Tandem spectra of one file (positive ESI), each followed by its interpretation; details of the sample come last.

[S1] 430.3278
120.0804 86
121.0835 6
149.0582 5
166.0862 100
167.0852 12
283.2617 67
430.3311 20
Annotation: A weak lead: FA 18:1 amide of phenylalanine, C27H43NO3, [M+H]+. Retention time: 7.7 min.

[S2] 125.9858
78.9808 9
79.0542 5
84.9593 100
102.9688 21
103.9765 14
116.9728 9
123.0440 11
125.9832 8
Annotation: Likely calcium adduct ion: CaC3H4NO2+. This scan alone may not settle the call. Retention time: 2.1 min.

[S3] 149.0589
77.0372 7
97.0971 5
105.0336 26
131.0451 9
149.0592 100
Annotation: Ion C9H9O2+, likely [M+H]+ of C9H8O2; structure open. Retention time: 3.3 min.
Ranked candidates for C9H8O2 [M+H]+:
Cinnamic acid, O=C(O)C=Cc1ccccc1 43%
something else 57%

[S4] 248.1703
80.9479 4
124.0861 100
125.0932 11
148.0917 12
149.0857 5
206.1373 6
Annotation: Tentative composition C12H19N6+. The selected precursor is its M+1 isotope peak. Retention time: 10.5 min.

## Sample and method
Sample origin: Homo sapiens
Instrument: maXis
Study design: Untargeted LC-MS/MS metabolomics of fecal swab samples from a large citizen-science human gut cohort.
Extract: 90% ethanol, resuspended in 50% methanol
Clinical group: unhealthy (not otherwise specified)
Material: feces
Data set: AmericanGut3K dataset
